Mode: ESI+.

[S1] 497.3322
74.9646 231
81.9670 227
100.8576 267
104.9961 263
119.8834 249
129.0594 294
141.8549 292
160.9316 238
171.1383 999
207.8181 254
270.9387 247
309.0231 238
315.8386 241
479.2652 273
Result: Best ion formula, uncertain: C24H49O10+. This scan alone may not settle the call. Observed at 494 s.

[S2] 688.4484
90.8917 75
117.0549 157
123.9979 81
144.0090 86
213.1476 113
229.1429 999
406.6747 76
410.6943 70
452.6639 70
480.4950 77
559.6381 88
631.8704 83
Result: Ion C32H66NO14+, likely [M+NH4]+ of C32H62O14; structure open. This scan alone may not settle the call. (p = 0.88). Observed at 435 s.
Assigned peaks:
- 229.1429 = C12H21O4+
- 213.1476 = C12H21O3+
- 117.0549 = C5H9O3+

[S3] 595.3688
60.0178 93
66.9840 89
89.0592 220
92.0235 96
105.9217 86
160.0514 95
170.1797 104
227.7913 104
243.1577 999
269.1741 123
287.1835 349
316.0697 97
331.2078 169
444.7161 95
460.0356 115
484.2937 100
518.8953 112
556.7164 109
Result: By mass alone: 92.0235 C4H2N3+, 89.0592 C4H9O2+. Often a marker: 89.0592 (polyethylene glycol unit); isomers are possible. Observed at 421 s.

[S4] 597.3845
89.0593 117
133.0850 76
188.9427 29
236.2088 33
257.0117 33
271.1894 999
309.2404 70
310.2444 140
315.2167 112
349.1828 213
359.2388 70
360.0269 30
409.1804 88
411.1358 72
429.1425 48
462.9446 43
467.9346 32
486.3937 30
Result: By mass alone: 89.0593 C4H9O2+. Observed at 479 s.

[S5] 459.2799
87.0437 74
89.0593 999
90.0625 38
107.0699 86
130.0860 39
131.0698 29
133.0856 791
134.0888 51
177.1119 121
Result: Likely decaethylene glycol, OCCOCCOCCOCCOCCOCCOCCOCCOCCOCCO (C20H42O11, [M+H]+). Class: Organooxygen compounds. (p = 0.72). Observed at 477 s.
Possible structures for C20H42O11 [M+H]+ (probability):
- decaethylene glycol, OCCOCCOCCOCCOCCOCCOCCOCCOCCOCCO, p=72%
- something else, p=28%
Assigned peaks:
- 107.0699 = C4H11O3+ (piece *OCCOCCO)
- 89.0593 = C4H9O2+ (piece *CCOCCO)
- 87.0437 = C4H7O2+

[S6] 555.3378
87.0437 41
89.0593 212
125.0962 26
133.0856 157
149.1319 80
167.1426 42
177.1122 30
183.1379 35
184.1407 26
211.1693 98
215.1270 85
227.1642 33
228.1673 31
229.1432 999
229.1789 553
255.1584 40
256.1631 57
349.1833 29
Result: [M+H]+ of C26H50O12; a weak lead is O=C(CCCCCCCCC(=O)OCCOCCOCCOCCO)OCCOCCOCCOCCO or something close to it. (p = 0.51). Observed at 430 s.
Possible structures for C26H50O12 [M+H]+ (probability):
- O=C(CCCCCCCCC(=O)OCCOCCOCCOCCO)OCCOCCOCCOCCO, p=17%
- O=C(O)CCCCCCCCC(=O)OCCOCCOCCOCCOCCOCCOCCOCCO (in silico), p=13%
- something else, p=70%
Assigned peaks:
- 229.1789 = C13H25O3+
- 229.1432 = C12H21O4+
- 215.1270 = C11H19O4+
- 211.1693 = C13H23O2+
- 167.1426 = C11H19O+
- 149.1319 = C11H17+
- 89.0593 = C4H9O2+
- 87.0437 = C4H7O2+

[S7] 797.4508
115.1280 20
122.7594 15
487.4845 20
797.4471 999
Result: Best ion formula, uncertain: C36H70NaO17+. Another ion of the same compound would help confirm this. Observed at 443 s.

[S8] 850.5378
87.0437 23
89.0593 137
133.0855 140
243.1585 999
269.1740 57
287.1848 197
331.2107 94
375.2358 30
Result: By mass alone: 89.0593 C4H9O2+. Observed at 434 s.

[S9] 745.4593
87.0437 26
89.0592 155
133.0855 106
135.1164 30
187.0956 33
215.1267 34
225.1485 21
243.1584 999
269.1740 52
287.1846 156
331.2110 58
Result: Best ion formula, uncertain: C35H69O16+. Another ion of the same compound would help confirm this. (p = 0.74). Observed at 429 s.
Assigned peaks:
- 331.2110 = C17H31O6+
- 287.1846 = C15H27O5+
- 269.1740 = C15H25O4+
- 243.1584 = C13H23O4+
- 89.0592 = C4H9O2+

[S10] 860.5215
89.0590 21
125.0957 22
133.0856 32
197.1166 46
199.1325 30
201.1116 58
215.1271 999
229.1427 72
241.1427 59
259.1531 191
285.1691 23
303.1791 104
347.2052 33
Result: Ion C40H78NO18+, likely [M+NH4]+ of C40H74O18; structure open. (p = 0.80). Observed at 474 s.
Possible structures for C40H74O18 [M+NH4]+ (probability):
- O=C(O)CCCCCCCC(=O)OCCOCCOCCOCCOCCOCCOCCOCCOCCOCCOCCOC(=O)CCCCCCCC(=O)O (in silico), p=16%
- something else, p=84%
Assigned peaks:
- 303.1791 = C15H27O6+
- 259.1531 = C13H23O5+
- 241.1427 = C13H21O4+
- 229.1427 = C12H21O4+
- 215.1271 = C11H19O4+
- 201.1116 = C10H17O4+
- 197.1166 = C11H17O3+

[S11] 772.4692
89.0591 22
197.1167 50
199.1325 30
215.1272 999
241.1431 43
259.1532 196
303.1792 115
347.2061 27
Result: Best ion formula, uncertain: C36H70NO16+. (p = 0.54). Observed at 471 s.
Possible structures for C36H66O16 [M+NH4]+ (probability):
- O=C(O)CCCCCCCC(=O)OCCOCCOCCOCCOCCOCCOCCOCCOCCOC(=O)CCCCCCCC(=O)O (in silico), p=15%
- something else, p=85%
Assigned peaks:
- 303.1792 = C15H27O6+
- 259.1532 = C13H23O5+
- 241.1431 = C13H21O4+
- 215.1272 = C11H19O4+
- 197.1167 = C11H17O3+

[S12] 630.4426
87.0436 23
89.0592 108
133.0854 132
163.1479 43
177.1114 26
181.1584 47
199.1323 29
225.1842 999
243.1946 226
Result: [M+NH4]+ of C30H60O12; a weak lead is CCCCCCCCCC(=O)OCCOCCOCCOCCOCCOCCOCCOCCOCCOCCO or something close to it. Class: Fatty Acyls. (p = 0.51). Observed at 459 s.
Assigned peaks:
- 243.1946 = C14H27O3+
- 225.1842 = C14H25O2+
- 181.1584 = C12H21O+
- 163.1479 = C12H19+
- 89.0592 = C4H9O2+

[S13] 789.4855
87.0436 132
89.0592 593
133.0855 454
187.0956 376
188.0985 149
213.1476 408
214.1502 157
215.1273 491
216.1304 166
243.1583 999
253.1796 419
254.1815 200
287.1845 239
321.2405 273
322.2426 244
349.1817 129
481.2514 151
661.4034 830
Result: By mass alone: 89.0592 C4H9O2+, 87.0436 C4H7O2+. Often a marker: 89.0592 (polyethylene glycol unit); isomers are possible. Observed at 432 s.

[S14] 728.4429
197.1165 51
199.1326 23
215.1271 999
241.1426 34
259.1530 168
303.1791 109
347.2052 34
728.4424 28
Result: Ion C34H66NO15+, likely [M+NH4]+ of C34H62O15; structure open. (p = 0.76). Observed at 470 s.
Possible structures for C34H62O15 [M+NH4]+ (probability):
- O=C(O)CCCCCCCC(=O)OCCOCCOCCOCCOCCOCCOCCOCCOC(=O)CCCCCCCC(=O)O (in silico), p=15%
- something else, p=85%
Assigned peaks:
- 728.4424 = precursor
- 303.1791 = C15H27O6+
- 259.1530 = C13H23O5+
- 215.1271 = C11H19O4+
- 197.1165 = C11H17O3+

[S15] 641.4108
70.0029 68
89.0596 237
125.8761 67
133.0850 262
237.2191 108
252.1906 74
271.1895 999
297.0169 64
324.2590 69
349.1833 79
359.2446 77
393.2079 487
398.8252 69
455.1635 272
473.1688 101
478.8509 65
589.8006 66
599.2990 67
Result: By mass alone: 89.0596 C4H9O2+. Often a marker: 89.0596 (polyethylene glycol unit); isomers are possible. Observed at 481 s.

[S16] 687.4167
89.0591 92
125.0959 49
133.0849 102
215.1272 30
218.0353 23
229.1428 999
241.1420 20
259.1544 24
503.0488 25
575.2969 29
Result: Best ion formula, uncertain: C32H63O15+. (p = 0.80). Observed at 438 s.
Assigned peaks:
- 229.1428 = C12H21O4+
- 125.0959 = C8H13O+
- 89.0591 = C4H9O2+

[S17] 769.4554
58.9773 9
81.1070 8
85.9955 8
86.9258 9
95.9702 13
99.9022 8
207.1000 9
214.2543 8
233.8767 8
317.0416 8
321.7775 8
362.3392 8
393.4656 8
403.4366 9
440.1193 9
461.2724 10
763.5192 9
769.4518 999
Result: Best ion formula, uncertain: C35H70NaO16+. Another ion of the same compound would help confirm this. Observed at 453 s.

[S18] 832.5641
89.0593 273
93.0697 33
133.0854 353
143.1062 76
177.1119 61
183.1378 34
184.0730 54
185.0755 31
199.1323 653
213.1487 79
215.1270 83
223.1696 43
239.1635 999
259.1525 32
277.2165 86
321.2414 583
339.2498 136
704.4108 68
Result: By mass alone: 143.1062 C8H15O2+, 89.0593 C4H9O2+. Often a marker: 89.0593 (polyethylene glycol unit); isomers are possible. Observed at 440 s.

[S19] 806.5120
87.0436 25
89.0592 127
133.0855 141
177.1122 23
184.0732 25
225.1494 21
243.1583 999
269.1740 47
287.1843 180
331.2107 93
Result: By mass alone: 89.0592 C4H9O2+. Observed at 432 s.

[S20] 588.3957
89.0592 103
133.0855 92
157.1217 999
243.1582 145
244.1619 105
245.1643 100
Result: Tentatively CCCCCCC(=O)OCCOCCOCCOCCOCCOCCOCCOCCOCCOCCO (C27H54O12, [M+NH4]+). (p = 0.50). Observed at 461 s.
Possible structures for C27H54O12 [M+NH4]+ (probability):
- CCCCCCC(=O)OCCOCCOCCOCCOCCOCCOCCOCCOCCOCCO, p=50%
- something else, p=50%
Assigned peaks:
- 243.1582 = C13H23O4+
- 157.1217 = C9H17O2+
- 89.0592 = C4H9O2+

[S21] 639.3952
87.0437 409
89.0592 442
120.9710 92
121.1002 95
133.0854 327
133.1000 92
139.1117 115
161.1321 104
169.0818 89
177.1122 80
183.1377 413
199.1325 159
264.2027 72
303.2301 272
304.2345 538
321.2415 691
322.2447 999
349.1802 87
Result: Best ion formula, uncertain: C31H59O13+. (p = 0.81). Observed at 451 s.
Assigned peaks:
- 321.2415 = C20H33O3+
- 303.2301 = C20H31O2+
- 199.1325 = C11H19O3+
- 183.1377 = C11H19O2+
- 161.1321 = C12H17+
- 139.1117 = C9H15O+
- 121.1002 = C9H13+
- 89.0592 = C4H9O2+
- 87.0437 = C4H7O2+

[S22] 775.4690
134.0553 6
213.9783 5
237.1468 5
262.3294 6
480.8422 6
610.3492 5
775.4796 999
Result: Best ion formula, uncertain: C36H71O17+. Another ion of the same compound would help confirm this. Observed at 444 s.

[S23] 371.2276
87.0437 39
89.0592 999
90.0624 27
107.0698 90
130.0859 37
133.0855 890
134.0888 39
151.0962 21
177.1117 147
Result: Tentatively Octaethylene glycol, OCCOCCOCCOCCOCCOCCOCCOCCO (C16H34O9, [M+H]+). Class: Organooxygen compounds. (p = 0.57). Observed at 490 s.
Possible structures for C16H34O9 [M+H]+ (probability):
- Octaethylene glycol, OCCOCCOCCOCCOCCOCCOCCOCCO, p=57%
- something else, p=43%
Assigned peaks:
- 107.0698 = C4H11O3+
- 89.0592 = C4H9O2+

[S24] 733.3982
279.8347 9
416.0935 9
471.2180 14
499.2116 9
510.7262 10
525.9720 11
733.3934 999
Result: Best ion formula, uncertain: C34H62NaO15+. Another ion of the same compound would help confirm this. Observed at 470 s.

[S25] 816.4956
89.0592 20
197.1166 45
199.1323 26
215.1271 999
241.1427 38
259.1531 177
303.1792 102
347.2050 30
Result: Best ion formula, uncertain: C38H74NO17+. (p = 0.66). Observed at 472 s.
Possible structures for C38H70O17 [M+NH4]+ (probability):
- O=C(O)CCCCCCCC(=O)OCCOCCOCCOCCOCCOCCOCCOCCOCCOCCOC(=O)CCCCCCCC(=O)O (in silico), p=20%
- something else, p=80%
Assigned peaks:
- 303.1792 = C15H27O6+
- 259.1531 = C13H23O5+
- 215.1271 = C11H19O4+
- 197.1166 = C11H17O3+

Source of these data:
Source given for the study: environmental samples
Mass spectrometer: LTQ Orbitrap Elite
Run details: material: seawater or river water, PPL solid-phase extract
Dataset: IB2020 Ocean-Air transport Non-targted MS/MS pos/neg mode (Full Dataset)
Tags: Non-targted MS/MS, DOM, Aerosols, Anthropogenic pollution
